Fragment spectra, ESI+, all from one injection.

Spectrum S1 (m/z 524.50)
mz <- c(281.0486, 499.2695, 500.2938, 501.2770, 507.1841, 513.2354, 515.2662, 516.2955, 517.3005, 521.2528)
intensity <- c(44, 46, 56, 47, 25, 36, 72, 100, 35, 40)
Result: Reads as siloxane background ion. This scan alone may not settle the call. RT = 449 s

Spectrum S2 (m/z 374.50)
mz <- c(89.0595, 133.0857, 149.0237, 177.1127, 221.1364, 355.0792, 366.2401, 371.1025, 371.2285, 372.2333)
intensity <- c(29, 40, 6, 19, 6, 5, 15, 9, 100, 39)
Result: Reads as siloxane background ion. This scan alone may not settle the call. RT = 449 s

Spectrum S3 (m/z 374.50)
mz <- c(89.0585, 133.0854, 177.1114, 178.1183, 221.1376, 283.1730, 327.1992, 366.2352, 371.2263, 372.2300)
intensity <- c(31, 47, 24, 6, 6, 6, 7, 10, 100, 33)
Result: Reads as siloxane background ion. This scan alone may not settle the call. RT = 447 s

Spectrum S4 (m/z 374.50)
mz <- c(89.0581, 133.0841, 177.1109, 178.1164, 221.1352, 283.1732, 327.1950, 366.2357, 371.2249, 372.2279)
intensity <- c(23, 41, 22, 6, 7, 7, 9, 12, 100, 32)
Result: Reads as siloxane background ion. This scan alone may not settle the call. RT = 448 s

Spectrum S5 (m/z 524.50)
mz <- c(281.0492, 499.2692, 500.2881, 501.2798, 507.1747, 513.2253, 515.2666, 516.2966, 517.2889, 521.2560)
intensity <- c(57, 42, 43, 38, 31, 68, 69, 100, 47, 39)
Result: Reads as siloxane background ion. This scan alone may not settle the call. RT = 450 s

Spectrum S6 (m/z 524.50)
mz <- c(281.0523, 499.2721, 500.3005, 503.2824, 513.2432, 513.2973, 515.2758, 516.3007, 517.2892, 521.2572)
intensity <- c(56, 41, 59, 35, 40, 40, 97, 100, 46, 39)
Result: Reads as siloxane background ion. This scan alone may not settle the call. RT = 447 s

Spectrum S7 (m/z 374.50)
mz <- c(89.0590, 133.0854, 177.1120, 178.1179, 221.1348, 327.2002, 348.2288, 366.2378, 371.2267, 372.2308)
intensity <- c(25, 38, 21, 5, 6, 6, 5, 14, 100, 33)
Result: Reads as siloxane background ion. This scan alone may not settle the call. RT = 449 s

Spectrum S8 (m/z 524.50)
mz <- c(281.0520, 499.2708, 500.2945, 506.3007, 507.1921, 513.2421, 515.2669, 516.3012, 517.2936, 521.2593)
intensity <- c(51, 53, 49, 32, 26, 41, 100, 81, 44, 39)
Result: Reads as siloxane background ion. This scan alone may not settle the call. RT = 448 s

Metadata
Source: Homo sapiens
MS platform: TripleTOF 5600+
Study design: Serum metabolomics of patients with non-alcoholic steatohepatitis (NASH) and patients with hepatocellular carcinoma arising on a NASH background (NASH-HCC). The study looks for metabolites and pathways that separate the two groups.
Run details: material: serum; method: SWATH positive mode; clinical group: NASH without carcinoma
Project: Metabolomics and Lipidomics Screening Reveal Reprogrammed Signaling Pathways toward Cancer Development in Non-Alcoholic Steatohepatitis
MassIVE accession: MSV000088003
